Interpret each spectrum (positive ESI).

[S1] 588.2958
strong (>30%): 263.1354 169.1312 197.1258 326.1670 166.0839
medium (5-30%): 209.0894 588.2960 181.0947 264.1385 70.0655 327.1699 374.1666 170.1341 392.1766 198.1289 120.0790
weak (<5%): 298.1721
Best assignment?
[M+H]+ of C29H41N5O8; a weak lead is CC(C)C(NC(=O)C1CCCN1)C(=O)NC(CCC(=O)O)C(=O)N1CCCC1C(=O)NC(Cc1ccccc1)C(=O)O or something close to it. A better scan would help confirm this. RT 197 s.
Assigned peaks: 70.0655 = C4H8N+; 588.2960 = precursor
Chance of each structure for C29H41N5O8 [M+H]+: CC(C)C(NC(=O)C1CCCN1)C(=O)NC(CCC(=O)O)C(=O)N1CCCC1C(=O)NC(Cc1ccccc1)C(=O)O (0.60); something else (0.40)

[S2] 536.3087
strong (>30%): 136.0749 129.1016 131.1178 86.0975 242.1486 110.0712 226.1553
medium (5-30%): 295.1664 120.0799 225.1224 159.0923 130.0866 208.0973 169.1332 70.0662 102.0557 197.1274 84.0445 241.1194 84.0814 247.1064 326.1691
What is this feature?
C26H42N5O7+; most likely C26H41N5O7 as [M+H]+. No structure assigned. A better scan would help confirm this. RT 201 s.
Assigned peaks: 70.0662 = C4H8N+; 84.0445 = C4H6NO+; 84.0814 = C5H10N+; 86.0975 = C5H12N+; 102.0557 = C4H8NO2+; 110.0712 = C5H8N3+; 130.0866 = C6H12NO2+; 131.1178 = C6H15N2O+; 136.0749 = C8H10NO+; 159.0923 = C10H11N2+; 169.1332 = C9H17N2O+; 197.1274 = C10H17N2O2+; 208.0973 = C11H14NO3+; 225.1224 = C11H17N2O3+; 226.1553 = C11H20N3O2+; 242.1486 = C11H20N3O3+; 247.1064 = C13H15N2O3+

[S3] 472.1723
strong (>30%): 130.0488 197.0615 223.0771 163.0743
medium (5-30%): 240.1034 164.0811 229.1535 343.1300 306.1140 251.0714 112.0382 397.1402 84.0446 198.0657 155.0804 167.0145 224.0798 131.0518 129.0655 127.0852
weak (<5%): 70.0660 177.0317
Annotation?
C20H30N3O8S+; most likely C20H29N3O8S as [M+H]+. No structure assigned. A better scan would help confirm this. RT 217 s.
Assigned peaks: 70.0660 = C4H8N+; 84.0446 = C4H6NO+; 112.0382 = C5H6NO2+; 127.0852 = C6H11N2O+; 129.0655 = C5H9N2O2+; 130.0488 = C5H8NO3+; 155.0804 = C7H11N2O2+; 163.0743 = C10H11O2+; 164.0811 = C8H10N3O+; 167.0145 = C8H7O2S+; 197.0615 = C10H13O2S+; 229.1535 = C11H21N2O3+; 343.1300 = C15H23N2O5S+; 397.1402 = C18H25N2O6S+ loss of C2H5NO2
Chance of each structure for C20H29N3O8S [M+H]+: CC(C)(C)c1cc(O)c(SCC(NC(=O)CCC(N)C(=O)O)C(=O)NCC(=O)O)cc1O (0.10); something else (0.90)

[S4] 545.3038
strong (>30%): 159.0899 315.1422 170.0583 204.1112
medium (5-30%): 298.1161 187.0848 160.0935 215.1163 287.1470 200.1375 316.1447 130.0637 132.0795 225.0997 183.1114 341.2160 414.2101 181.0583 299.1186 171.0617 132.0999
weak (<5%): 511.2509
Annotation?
C27H41N6O6+; most likely C27H40N6O6 as [M+H]+. No structure assigned. A better scan would help confirm this. RT 221 s.
Assigned peaks: 130.0637 = C9H8N+; 132.0795 = C9H10N+; 159.0899 = C10H11N2+; 183.1114 = C9H15N2O2+; 187.0848 = C11H11N2O+; 200.1375 = C9H18N3O2+; 215.1163 = C13H15N2O+; 414.2101 = C21H28N5O4+
Chance of each structure for C27H40N6O6 [M+H]+: CC(C)CC(NC(=O)C(NC(=O)C(CCC(N)=O)NC(=O)C(N)Cc1c[nH]c2ccccc12)C(C)C)C(=O)O (in silico) (0.09); CCC(C)C(NC(=O)C(NC(=O)C(CCC(N)=O)NC(=O)C(N)Cc1c[nH]c2ccccc12)C(C)C)C(=O)O (in silico) (0.05); something else (0.86)

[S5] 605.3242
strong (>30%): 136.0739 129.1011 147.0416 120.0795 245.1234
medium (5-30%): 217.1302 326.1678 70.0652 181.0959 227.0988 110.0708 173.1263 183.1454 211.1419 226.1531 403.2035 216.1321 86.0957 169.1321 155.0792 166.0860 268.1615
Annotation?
Tentative composition C29H45N6O8+. The call may need more than this one scan. RT 223 s.
Assigned peaks: 70.0652 = C4H8N+; 86.0957 = C5H12N+; 110.0708 = C5H8N3+; 166.0860 = C9H12NO2+; 169.1321 = C9H17N2O+; 181.0959 = C9H13N2O2+; 217.1302 = C8H17N4O3+; 226.1531 = C11H20N3O2+; 227.0988 = C5H15N4O6+; 245.1234 = C9H17N4O4+

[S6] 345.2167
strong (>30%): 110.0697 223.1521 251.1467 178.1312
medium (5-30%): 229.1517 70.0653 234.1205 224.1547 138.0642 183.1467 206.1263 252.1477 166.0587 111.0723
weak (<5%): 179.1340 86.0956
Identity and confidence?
Likely magnesium adduct ion: MgC13H34N2O5Na+. RT 224 s.

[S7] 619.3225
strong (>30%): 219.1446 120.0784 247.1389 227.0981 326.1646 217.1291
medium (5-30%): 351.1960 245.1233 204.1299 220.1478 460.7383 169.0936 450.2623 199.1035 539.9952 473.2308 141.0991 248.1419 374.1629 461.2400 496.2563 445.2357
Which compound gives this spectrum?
Tentative composition C33H43N6O6+. RT 242 s.
Assigned peaks: 199.1035 = C4H15N4O5+; 217.1291 = C8H17N4O3+; 219.1446 = C8H19N4O3+; 227.0981 = C5H15N4O6+; 245.1233 = C9H17N4O4+; 247.1389 = C9H19N4O4+; 326.1646 = C22H20N3+

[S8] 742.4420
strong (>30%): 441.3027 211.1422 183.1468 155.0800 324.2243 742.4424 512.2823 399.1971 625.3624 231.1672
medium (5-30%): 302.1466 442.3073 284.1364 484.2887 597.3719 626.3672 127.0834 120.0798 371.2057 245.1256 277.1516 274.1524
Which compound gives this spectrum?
[M+H]+ of C38H59N7O8; a weak lead is CCC(C)C(NC(=O)C1CCCN1C(=O)C(Cc1ccccc1)NC(=O)C1CCCN1C(=O)CN)C(=O)NC(CC(C)C)C(=O)NC(C(=O)O)C(C)C or something close to it. RT 256 s.
Assigned peaks: 155.0800 = C7H11N2O2+; 211.1422 = C11H19N2O2+; 231.1672 = C11H23N2O3+; 742.4424 = precursor
Chance of each structure for C38H59N7O8 [M+H]+: CCC(C)C(NC(=O)C(NC(=O)C1CCCN1C(=O)C(Cc1ccccc1)NC(=O)C1CCCN1C(=O)CN)C(C)CC)C(=O)NC(C(=O)O)C(C)C (0.30); CCC(C)C(NC(=O)C1CCCN1C(=O)C(Cc1ccccc1)NC(=O)C1CCCN1C(=O)CN)C(=O)NC(CC(C)C)C(=O)NC(C(=O)O)C(C)C (0.25); something else (0.45)

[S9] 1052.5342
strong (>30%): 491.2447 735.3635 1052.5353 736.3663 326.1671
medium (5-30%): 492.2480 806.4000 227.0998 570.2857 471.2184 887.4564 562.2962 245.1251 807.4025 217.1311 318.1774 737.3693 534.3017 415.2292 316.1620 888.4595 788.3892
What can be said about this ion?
[M+H]+ of C55H73N9O12; a weak lead is CC(NC(=O)C(NC(=O)C(N)Cc1ccccc1)C(C)C)C(=O)N1CCCC1C(=O)NC(Cc1ccccc1)C(=O)N1CCCC1C(=O)NC(CCC(=O)O)C(=O)NC(C(=O)NC(Cc1ccccc1)C(=O)O)C(C)C or something close to it. A better scan would help confirm this. RT 267 s.
Chance of each structure for C55H73N9O12 [M+H]+: CC(NC(=O)C(NC(=O)C(N)Cc1ccccc1)C(C)C)C(=O)N1CCCC1C(=O)NC(Cc1ccccc1)C(=O)N1CCCC1C(=O)NC(CCC(=O)O)C(=O)NC(C(=O)NC(Cc1ccccc1)C(=O)O)C(C)C (0.59); something else (0.41)

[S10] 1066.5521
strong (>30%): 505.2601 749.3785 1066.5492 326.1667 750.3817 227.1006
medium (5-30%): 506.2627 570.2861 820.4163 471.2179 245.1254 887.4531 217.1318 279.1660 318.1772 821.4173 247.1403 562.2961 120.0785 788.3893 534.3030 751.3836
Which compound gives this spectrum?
Tentative composition C56H76N9O12+. A better scan would help confirm this. RT 287 s.
Assigned peaks: 217.1318 = C13H17N2O+; 1066.5492 = precursor

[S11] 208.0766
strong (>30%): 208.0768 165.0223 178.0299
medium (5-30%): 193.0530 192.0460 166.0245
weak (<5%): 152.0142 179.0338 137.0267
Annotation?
C11H14NOS+; most likely C11H13NOS as [M+H]+. No structure assigned. A better scan would help confirm this. RT 308 s.
Assigned peaks: 152.0142 = C7H6NOS+ loss of C4H8; 178.0299 = C9H8NOS+ loss of C2H6; 192.0460 = C10H10NOS+ loss of CH4; 208.0768 = precursor

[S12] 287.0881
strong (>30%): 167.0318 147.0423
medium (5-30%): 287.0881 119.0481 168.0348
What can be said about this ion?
[M+H]+ of C16H14O5; a weak lead is Sakuranetin, COc1cc(O)c2c(c1)OC(c1ccc(O)cc1)CC2=O or something close to it. RT 312 s.
Assigned peaks: 119.0481 = C8H7O+; 147.0423 = C9H7O2+; 167.0318 = C8H7O4+; 287.0881 = precursor
Chance of each structure for C16H14O5 [M+H]+: Sakuranetin, COc1cc(O)c2c(c1)OC(c1ccc(O)cc1)CC2=O (0.10); something else (0.90)

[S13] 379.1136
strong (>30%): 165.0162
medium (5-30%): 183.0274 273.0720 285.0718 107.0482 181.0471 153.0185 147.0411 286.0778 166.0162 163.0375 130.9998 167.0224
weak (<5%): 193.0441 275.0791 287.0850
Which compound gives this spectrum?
C22H19O6+; most likely C22H18O6 as [M+H]+. No structure assigned. A better scan would help confirm this. RT 325 s.
Assigned peaks: 107.0482 = C7H7O+; 153.0185 = C7H5O4+; 163.0375 = C9H7O3+; 165.0162 = C8H5O4+; 181.0471 = C9H9O4+; 183.0274 = C8H7O5+; 273.0720 = C15H13O5+; 285.0718 = C16H13O5+ loss of C6H6O

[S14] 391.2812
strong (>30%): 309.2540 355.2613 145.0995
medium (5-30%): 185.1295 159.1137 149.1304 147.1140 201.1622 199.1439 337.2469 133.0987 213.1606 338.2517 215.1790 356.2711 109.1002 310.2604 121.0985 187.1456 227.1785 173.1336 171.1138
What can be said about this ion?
C24H39O4+; most likely C24H38O4 as [M+H]+. No structure assigned. A better scan would help confirm this. RT 341 s.
Assigned peaks: 109.1002 = C8H13+; 145.0995 = C11H13+; 149.1304 = C11H17+; 173.1336 = C13H17+; 187.1456 = C14H19+; 201.1622 = C15H21+; 213.1606 = C16H21+; 215.1790 = C16H23+; 227.1785 = C17H23+; 309.2540 = C23H33+ loss of CH6O4; 355.2613 = C24H35O2+ loss of 2 H2O
Chance of each structure for C24H38O4 [M+H]+: Apocholic acid, CC(CCC(=O)O)C1CCC2=C3CCC4CC(O)CCC4(C)C3CC(O)C21C (0.30); CC(CCC(=O)O)C1CCC2C3CCC4CCCCC4(C)C3C(=O)C(O)C12C (0.07); 3beta-Hydroxy-11-oxo-5beta-cholan-24-oic Acid, CC(CCC(=O)O)C1CCC2C3CCC4CC(O)CCC4(C)C3C(=O)CC12C (0.05); 3a,7k-chenodeoxy-cholic-acid, CC(CCC(=O)O)C1CCC2C3C(=O)CC4CC(O)CCC4(C)C3CCC12C (0.04); something else (0.54)

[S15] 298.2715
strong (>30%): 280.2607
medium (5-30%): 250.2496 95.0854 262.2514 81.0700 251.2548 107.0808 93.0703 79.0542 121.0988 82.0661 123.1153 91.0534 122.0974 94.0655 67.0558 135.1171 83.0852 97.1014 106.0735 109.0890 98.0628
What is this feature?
Tentative composition C18H36NO2+. This ion alone may not settle the call. RT 353 s.
Assigned peaks: 67.0558 = C5H7+; 79.0542 = C6H7+; 81.0700 = C6H9+; 82.0661 = C5H8N+; 83.0852 = C6H11+; 91.0534 = C7H7+; 93.0703 = C7H9+; 94.0655 = C6H8N+; 95.0854 = C7H11+; 97.1014 = C7H13+; 122.0974 = C8H12N+; 123.1153 = C9H15+; 135.1171 = C10H15+; 250.2496 = C17H32N+ loss of CH4O2; 262.2514 = C18H32N+ loss of 2 H2O; 280.2607 = C18H34NO+ loss of H2O

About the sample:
Sample origin: Mus musculus
MS platform: impact
Run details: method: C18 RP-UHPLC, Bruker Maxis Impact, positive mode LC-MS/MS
